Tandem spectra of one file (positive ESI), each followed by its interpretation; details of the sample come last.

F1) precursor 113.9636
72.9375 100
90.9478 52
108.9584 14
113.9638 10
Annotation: Reads as iron adduct ion (FeC2H4NO+). Estimated probability 0.97. Elutes at 32 s.

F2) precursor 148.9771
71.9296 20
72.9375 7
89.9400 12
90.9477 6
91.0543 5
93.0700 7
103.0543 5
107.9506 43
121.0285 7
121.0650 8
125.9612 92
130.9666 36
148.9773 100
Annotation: Reads as iron adduct ion (FeC2H7NO3+). Estimated probability 0.97. Elutes at 37 s.

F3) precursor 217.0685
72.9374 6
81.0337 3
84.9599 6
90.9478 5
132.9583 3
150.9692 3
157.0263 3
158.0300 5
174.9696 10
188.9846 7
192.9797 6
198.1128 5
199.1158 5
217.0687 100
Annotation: Likely inorganic or metal-containing ion. This scan alone may not settle the call. Estimated probability 0.78. Elutes at 37 s.

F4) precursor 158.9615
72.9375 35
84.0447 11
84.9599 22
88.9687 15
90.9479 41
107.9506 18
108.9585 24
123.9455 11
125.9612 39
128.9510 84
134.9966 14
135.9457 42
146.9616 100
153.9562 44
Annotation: Likely inorganic or metal-containing ion. Estimated probability 0.80. Elutes at 42 s.

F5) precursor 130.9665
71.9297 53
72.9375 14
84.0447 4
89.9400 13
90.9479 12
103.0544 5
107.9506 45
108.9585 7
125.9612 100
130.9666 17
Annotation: Likely inorganic or metal-containing ion. Estimated probability 0.80. Elutes at 43 s.

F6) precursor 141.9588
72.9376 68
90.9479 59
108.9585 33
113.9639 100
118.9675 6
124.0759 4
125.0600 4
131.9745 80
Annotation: Likely inorganic or metal-containing ion. Estimated probability 0.80. Elutes at 43 s.

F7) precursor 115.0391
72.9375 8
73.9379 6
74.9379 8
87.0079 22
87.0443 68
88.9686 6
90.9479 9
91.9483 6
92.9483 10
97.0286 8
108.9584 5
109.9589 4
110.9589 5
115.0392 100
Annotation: Neutral losses: H2O to 97.0286, CO to 87.0443, C2H4 to 87.0079. Likely formula C5H6O3 ([M+H]+, ion C5H7O3+). Estimated probability 0.86. Elutes at 43 s.
Structure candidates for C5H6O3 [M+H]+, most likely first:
- 4-hydroxy-2,3-dihydropyran-6-one, O=C1C=C(O)CCO1: 12%
- 2,3-dihydro-1,4-dioxepin-5-one, O=C1C=COCCO1: 6%
- CC1=C(O)C(=O)CO1: 5%
- not listed: 77%

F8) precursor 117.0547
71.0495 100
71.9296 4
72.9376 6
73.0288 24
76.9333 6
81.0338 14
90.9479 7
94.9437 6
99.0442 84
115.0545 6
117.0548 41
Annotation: Neutral losses: H2O to 99.0442, 2 H2O to 81.0338, CH2O2 to 71.0495. Likely formula C5H8O3 ([M+H]+, ion C5H9O3+). Estimated probability 0.73. Elutes at 44 s.

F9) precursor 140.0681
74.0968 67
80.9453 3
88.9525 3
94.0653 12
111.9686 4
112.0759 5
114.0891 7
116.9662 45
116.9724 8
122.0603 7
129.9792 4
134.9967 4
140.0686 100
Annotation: Likely inorganic or metal-containing ion. This scan alone may not settle the call. Estimated probability 0.78. Elutes at 45 s.

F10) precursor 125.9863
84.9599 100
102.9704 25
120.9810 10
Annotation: Reads as calcium adduct ion (CaC3H4NO2+). Estimated probability 0.65. Elutes at 48 s.

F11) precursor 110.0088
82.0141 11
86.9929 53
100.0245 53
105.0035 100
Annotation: Reads as magnesium adduct ion (MgC3H4NO2+). Estimated probability 0.96. Elutes at 55 s.

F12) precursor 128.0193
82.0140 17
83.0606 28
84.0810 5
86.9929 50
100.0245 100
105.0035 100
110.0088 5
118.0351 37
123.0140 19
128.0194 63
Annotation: Reads as magnesium adduct ion (MgC3H6NO3+). Estimated probability 0.73. Elutes at 56 s.

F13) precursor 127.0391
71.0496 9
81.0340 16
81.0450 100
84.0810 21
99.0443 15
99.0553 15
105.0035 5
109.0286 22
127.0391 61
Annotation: Neutral losses: H2O to 109.0286, CO to 99.0443, CH2O2 to 81.0340. Small ions: 109.0286 C6H5O2+, 99.0443 C5H7O2+, 81.0450 C4H5N2+, 81.0340 C5H5O+, 71.0496 C4H7O+. Elutes at 62 s.

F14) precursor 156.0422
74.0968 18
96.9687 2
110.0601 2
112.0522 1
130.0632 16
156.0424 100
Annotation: Neutral losses: C3H9N to 96.9687. Tentative composition C5H11KNO2+. Another ion of the same compound would help confirm this. Elutes at 67 s.

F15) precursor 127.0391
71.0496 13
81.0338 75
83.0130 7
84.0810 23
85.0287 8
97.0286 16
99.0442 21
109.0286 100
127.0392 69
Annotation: Neutral losses: H2O to 109.0286, CO to 99.0442, CH2O to 97.0286, CH2O2 to 81.0338. Small ions: 109.0286 C6H5O2+, 99.0442 C5H7O2+, 97.0286 C5H5O2+, 81.0338 C5H5O+, 71.0496 C4H7O+. Elutes at 71 s.

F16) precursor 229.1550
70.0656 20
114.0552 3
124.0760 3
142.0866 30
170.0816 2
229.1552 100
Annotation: [M]+ of C11H21N2O3; best candidate, uncertain: Tmap, CC(C(=O)N1CCCC1C(=O)[O-])[N+](C)(C)C. Class: Carboxylic acids and derivatives. Estimated probability 0.69. Elutes at 74 s.
Structure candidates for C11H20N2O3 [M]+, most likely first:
- Tmap, CC(C(=O)N1CCCC1C(=O)[O-])[N+](C)(C)C: 69%
- not listed: 31%

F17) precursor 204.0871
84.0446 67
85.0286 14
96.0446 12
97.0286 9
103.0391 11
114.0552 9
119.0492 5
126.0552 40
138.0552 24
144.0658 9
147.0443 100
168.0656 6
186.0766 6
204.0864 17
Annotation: Composition C8H14NO5+; not identified further. Estimated probability 1.00. Elutes at 78 s.

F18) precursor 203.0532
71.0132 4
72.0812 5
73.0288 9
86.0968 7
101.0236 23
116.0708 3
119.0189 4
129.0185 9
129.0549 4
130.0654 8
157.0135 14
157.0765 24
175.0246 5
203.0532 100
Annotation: Small ions: 157.0765 C10H9N2+, 157.0135 C6H5O5+, 130.0654 C9H8N+, 129.0185 C5H5O4+, 73.0288 C3H5O2+. Elutes at 82 s.

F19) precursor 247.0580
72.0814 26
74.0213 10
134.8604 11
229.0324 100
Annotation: Tentative composition C11H12NaO5+. Another ion of the same compound would help confirm this. Elutes at 83 s.

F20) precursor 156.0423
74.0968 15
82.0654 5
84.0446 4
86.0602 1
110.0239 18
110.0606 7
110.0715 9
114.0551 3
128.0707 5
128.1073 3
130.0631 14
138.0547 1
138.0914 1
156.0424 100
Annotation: Small ions: 110.0239 C5H4NO2+, 84.0446 C4H6NO+. Elutes at 84 s.

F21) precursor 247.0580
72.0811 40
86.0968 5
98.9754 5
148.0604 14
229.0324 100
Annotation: Tentative composition C11H12NaO5+. Another ion of the same compound would help confirm this. Elutes at 92 s.

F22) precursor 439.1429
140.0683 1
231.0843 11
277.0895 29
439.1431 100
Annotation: Neutral losses: C6H10O5 to 277.0895. Likely formula C15H28O13 ([M+Na]+, ion C15H28NaO13+). Estimated probability 0.78. Elutes at 96 s.

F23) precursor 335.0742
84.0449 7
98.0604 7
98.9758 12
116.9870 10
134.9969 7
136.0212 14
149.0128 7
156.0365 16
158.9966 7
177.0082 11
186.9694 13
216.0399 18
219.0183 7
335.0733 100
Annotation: Small ions: 98.0604 C5H8NO+, 84.0449 C4H6NO+. Elutes at 97 s.

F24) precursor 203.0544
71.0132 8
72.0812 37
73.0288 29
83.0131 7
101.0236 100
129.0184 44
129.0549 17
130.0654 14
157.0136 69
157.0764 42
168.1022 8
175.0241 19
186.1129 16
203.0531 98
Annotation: Neutral losses: C2H4 to 175.0241, C2H6O to 157.0136, C2H2O3 to 129.0549. Small ions: 157.0136 C6H5O5+, 129.0549 C6H9O3+, 129.0184 C5H5O4+, 101.0236 C4H5O3+, 73.0288 C3H5O2+. Elutes at 100 s.

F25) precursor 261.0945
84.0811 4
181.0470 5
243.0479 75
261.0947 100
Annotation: Tentative composition C9H18NaO7+. Another ion of the same compound would help confirm this. Elutes at 105 s.

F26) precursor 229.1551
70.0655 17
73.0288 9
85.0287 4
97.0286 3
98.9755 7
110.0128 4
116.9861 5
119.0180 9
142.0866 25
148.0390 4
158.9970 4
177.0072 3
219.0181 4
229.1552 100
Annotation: [M]+ of C11H21N2O3; best candidate, uncertain: Tmap, CC(C(=O)N1CCCC1C(=O)[O-])[N+](C)(C)C. Class: Carboxylic acids and derivatives. This scan alone may not settle the call. Estimated probability 0.65. Elutes at 108 s.
Structure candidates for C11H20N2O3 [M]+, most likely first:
- Tmap, CC(C(=O)N1CCCC1C(=O)[O-])[N+](C)(C)C: 65%
- not listed: 35%

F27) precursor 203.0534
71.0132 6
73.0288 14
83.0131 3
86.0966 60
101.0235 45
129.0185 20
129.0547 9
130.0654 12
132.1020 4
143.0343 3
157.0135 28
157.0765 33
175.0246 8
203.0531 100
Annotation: Small ions: 157.0765 C10H9N2+, 157.0135 C6H5O5+, 129.0185 C5H5O4+, 101.0235 C4H5O3+, 73.0288 C3H5O2+. Elutes at 109 s.

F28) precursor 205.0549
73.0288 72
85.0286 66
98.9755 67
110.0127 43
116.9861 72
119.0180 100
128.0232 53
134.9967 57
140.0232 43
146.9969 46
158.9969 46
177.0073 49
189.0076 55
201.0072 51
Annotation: Small ions: 85.0286 C4H5O2+, 73.0288 C3H5O2+. Elutes at 115 s.

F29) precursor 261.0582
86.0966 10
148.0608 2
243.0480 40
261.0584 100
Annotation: Neutral losses: H2O to 243.0480. Elutes at 116 s.

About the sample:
Species named by the depositors: Solanum lycopersicum
Mass spectrometer: Q Exactive
Preparation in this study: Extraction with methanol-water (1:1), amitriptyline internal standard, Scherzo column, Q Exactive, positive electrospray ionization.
Sample metadata: method: Scherzo column, positive ESI, Q Exactive; extract: methanol-water (1:1)
Title: Tomato Endophyte Positive Mode
Repository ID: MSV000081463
